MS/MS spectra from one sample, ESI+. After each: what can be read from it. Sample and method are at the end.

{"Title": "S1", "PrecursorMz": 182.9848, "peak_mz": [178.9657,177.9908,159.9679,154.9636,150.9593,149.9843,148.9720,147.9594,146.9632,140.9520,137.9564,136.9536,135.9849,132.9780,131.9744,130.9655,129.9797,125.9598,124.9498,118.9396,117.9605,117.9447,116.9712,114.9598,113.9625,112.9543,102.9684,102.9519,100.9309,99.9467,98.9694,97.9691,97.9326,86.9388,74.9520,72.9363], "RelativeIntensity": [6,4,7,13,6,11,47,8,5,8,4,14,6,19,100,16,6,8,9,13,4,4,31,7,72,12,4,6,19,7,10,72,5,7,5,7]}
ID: Reads as inorganic or metal-containing ion. It comes off at 12.4 min.

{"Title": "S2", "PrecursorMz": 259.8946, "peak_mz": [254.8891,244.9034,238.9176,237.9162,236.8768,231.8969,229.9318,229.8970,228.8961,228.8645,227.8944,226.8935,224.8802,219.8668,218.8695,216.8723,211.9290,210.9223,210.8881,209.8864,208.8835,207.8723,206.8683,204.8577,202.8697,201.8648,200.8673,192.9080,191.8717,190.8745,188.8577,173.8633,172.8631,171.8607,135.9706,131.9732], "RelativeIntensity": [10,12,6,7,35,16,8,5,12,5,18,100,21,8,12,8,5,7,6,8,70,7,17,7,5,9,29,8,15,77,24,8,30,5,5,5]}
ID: Reads as inorganic or metal-containing ion. It comes off at 12.2 min.

{"Title": "S3", "PrecursorMz": 790.3788, "peak_mz": [409.1624,404.2030,389.1884,388.1844,387.1789,369.1697,281.1039,268.1260,267.1230,263.0958,148.0696,147.0646,129.0533,122.0680,121.0647,120.0825,119.0469,111.0438,106.0724,105.0692], "RelativeIntensity": [45,3,3,23,100,4,3,4,39,2,3,16,15,2,44,3,3,3,9,89], "ion": ["C24H25O6+","","","","C22H27O6+","","","","C14H19O5+","","","C6H11O4+","","","C8H9O+","","","","","C8H9+"]}
ID: Likely formula C22H26O6 ([2M+NH4]+, ion C44H56NO12+). This ion alone may not settle the call. It comes off at 5.3 min.

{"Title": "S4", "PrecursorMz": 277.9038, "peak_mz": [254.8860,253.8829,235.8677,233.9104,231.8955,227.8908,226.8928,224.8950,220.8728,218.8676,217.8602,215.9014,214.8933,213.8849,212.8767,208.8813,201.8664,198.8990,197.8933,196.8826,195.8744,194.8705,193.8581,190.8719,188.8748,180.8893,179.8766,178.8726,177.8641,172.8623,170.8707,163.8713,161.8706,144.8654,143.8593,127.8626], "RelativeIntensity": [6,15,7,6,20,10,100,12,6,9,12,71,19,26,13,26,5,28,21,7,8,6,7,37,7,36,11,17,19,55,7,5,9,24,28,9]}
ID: Reads as inorganic or metal-containing ion. It comes off at 12.5 min.

{"Title": "S5", "PrecursorMz": 506.2517, "peak_mz": [466.3324,465.3289,250.1151,249.1116,222.9016,191.0711,185.0968,131.0854,129.0573,121.0652,119.0474,111.0415,106.0741,105.0693,103.0544,93.0703], "RelativeIntensity": [6,14,4,39,2,2,3,4,4,8,21,2,5,100,3,2], "ion": ["","","","C14H17O4+","","","","","","C8H9O+","","","","C8H9+","",""]}
ID: Tentatively Cc1ccc(C2OCC(C3OC(c4ccc(C)cc4)OC4COC(c5ccc(C)cc5)OC43)O2)cc1 or a related isomer (C30H32O6, [M+NH4]+). It comes off at 7.5 min.
Ranked candidates for C30H32O6 [M+NH4]+: Cc1ccc(C2OCC(C3OC(c4ccc(C)cc4)OC4COC(c5ccc(C)cc5)OC43)O2)cc1, p=19% | not listed, p=81%

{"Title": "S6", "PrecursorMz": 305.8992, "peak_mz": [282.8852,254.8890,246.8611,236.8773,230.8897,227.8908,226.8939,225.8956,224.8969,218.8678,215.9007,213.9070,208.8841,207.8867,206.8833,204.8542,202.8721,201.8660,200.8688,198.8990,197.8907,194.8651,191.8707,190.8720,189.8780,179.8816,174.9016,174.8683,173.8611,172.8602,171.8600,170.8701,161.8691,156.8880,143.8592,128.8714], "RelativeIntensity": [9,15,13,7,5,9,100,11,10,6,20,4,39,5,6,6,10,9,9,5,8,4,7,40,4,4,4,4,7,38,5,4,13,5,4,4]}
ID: Reads as inorganic or metal-containing ion. It comes off at 12.3 min.

{"Title": "S7", "PrecursorMz": 394.3466, "peak_mz": [394.3468,392.2513,355.2522,324.2644,323.2595,322.2519,251.1711,250.1531,241.1553,236.1574,213.8953,158.0625,155.0564,148.1100,135.0987,134.0960,133.0887,109.0997,101.0599,90.9756], "RelativeIntensity": [100,1,1,2,5,20,1,1,1,1,1,1,1,1,1,9,1,1,1,1], "ion": ["C28H44N+ (precursor)","","","","C23H33N+•","C23H32N+","","","","","","","","","","C9H12N+","","","",""]}
ID: Likely DODPA, CC(C)(C)CC(C)(C)c1ccc(Nc2ccc(C(C)(C)CC(C)(C)C)cc2)cc1 or a close isomer (C28H43N, [M+H]+). Likely class: Benzene and substituted derivatives. This scan alone may not settle the call. It comes off at 9.7 min.
Ranked candidates for C28H43N [M+H]+: DODPA, CC(C)(C)CC(C)(C)c1ccc(Nc2ccc(C(C)(C)CC(C)(C)C)cc2)cc1, p=43% | CCCCCC(C)(C)c1ccc(Nc2ccc(C(C)(C)CCCCC)cc2)cc1, p=9% | CCCC(C)C(C)(C)c1ccc(Nc2ccc(C(C)(C)C(C)CCC)cc2)cc1, p=3% | not listed, p=45%

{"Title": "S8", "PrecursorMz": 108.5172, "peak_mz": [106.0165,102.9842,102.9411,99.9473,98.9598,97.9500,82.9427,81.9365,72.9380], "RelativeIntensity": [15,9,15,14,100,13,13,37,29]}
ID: Reads as inorganic or metal-containing ion. It comes off at 12.2 min.

{"Title": "S9", "PrecursorMz": 311.0808, "peak_mz": [311.0807,245.1033,236.0345,230.0785,218.0231,173.0576,157.0786,157.0478,156.0764,156.0109,155.0679,154.0619,141.0526,140.0455,127.0502,124.0512,110.0581,109.0472,108.0443,93.0577,92.0495], "RelativeIntensity": [12,12,2,7,8,16,5,4,100,28,7,15,7,3,4,3,3,4,42,2,9], "ion": ["C12H15N4O4S+ (precursor)","C12H13N4O2+","","","C6H8N3O4S+ (*S(=O)(=O)Nc1cc(OC)nc(OC)n1)","C9H7N3O+•","","","C6H10N3O2+ (*Nc1cc(OC)nc(OC)n1)","C6H6NO2S+ (*S(=O)(=O)c1ccc(N)cc1)","","C8H10O3+•","","","C5H7N2O2+","","","","C6H6NO+","","C6H6N+ (*c1ccc(N)cc1)"]}
ID: Likely Sulfadimethoxine, COc1cc(NS(=O)(=O)c2ccc(N)cc2)nc(OC)n1 (C12H14N4O4S, [M+H]+). Likely class: Benzene and substituted derivatives. It comes off at 3.8 min.
Ranked candidates for C12H14N4O4S [M+H]+: Sulfadimethoxine, COc1cc(NS(=O)(=O)c2ccc(N)cc2)nc(OC)n1, p=77% | sulphamoprine, COc1cc(OC)nc(NS(=O)(=O)c2ccc(N)cc2)n1, p=9% | Sulfadoxine, COc1ncnc(NS(=O)(=O)c2ccc(N)cc2)c1OC, p=5% | not listed, p=9%

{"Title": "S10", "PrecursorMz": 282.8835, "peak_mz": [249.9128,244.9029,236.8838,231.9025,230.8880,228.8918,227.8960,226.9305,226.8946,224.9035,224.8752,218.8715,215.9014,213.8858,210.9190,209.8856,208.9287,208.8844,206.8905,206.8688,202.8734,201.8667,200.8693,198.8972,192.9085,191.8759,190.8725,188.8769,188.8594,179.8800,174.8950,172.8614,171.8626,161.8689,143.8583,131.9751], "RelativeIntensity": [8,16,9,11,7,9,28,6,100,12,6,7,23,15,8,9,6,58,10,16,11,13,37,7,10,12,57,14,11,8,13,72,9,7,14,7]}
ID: Reads as inorganic or metal-containing ion. It comes off at 12.4 min.

{"Title": "S11", "PrecursorMz": 489.2268, "peak_mz": [487.3553,428.7299,424.7362,406.1040,387.6956,376.7852,370.1707,321.2768,315.7749,298.1765,297.1187,263.2048,249.1103,246.9870,234.9928,215.1037,215.0215,203.0211,202.1962,193.0381,191.0758,181.0310,168.0065,158.1085,147.0183,131.0841,129.0547,121.0585,119.0519,115.9604,106.0743,105.0692,103.0518,93.0700,91.0582,85.0296], "RelativeIntensity": [7,3,4,3,3,3,3,3,3,3,3,3,11,3,3,3,3,4,3,3,3,3,3,4,3,3,7,7,11,4,13,100,3,6,4,4], "ion": ["","","","","","","","","","","","","","","","","","","","","","","","","","","C6H9O3+","","","","","C8H9+","","C7H9+","",""]}
ID: Tentative composition C30H33O6+. This ion alone may not settle the call. It comes off at 7.5 min.

{"Title": "S12", "PrecursorMz": 302.3042, "peak_mz": [302.3056,295.9905,285.2982,285.0430,284.2935,282.9338,259.2817,258.2782,246.1625,244.9937,240.9143,240.2667,231.8665,204.8734,189.0088,186.0093,182.9785,180.0915,173.1378,162.9193,149.0145,146.1062,131.0052,102.0927,88.0946,88.0743], "RelativeIntensity": [100,2,4,2,32,2,2,7,2,2,2,2,2,2,2,2,2,2,2,2,2,2,2,5,2,2], "ion": ["C18H40NO2+ (precursor)","","","","C18H38NO+","","","C16H36NO+","","","","","","","","","","","","","","","","","",""]}
ID: Ion formula C18H40NO2+; adduct and structure open. This scan alone may not settle the call. It comes off at 5.8 min.
Ranked candidates for C18H36O2 [M+NH4]+: stearic acid, CCCCCCCCCCCCCCCCCC(=O)O, p=30% | not listed, p=70%

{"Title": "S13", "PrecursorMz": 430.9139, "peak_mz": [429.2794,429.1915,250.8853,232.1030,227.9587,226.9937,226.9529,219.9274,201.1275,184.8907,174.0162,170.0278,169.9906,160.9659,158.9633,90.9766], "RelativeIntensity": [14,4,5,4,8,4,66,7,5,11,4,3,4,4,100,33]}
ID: Likely salt cluster ion: C6H6O12Na7+. It comes off at 12.1 min.

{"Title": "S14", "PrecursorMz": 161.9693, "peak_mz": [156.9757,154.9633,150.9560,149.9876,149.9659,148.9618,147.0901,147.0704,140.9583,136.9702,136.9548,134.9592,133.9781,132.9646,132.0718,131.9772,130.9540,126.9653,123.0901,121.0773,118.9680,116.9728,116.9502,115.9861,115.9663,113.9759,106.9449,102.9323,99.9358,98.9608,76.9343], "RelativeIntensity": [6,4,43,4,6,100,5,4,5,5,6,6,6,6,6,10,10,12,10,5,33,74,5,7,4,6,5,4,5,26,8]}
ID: Reads as inorganic or metal-containing ion. It comes off at 12.2 min.

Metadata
Species: Mus musculus
Instrument: impact
Study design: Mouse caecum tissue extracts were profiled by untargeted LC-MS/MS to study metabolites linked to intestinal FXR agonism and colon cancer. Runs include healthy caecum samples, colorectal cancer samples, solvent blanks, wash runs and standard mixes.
Extract: methanol-water (1:1)
Material: caecum tissue
Health: healthy
Method: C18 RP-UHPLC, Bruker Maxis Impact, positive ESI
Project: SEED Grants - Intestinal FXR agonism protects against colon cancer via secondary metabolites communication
Keywords: SEED Grants, Mouse, GNPS, Metabolomics
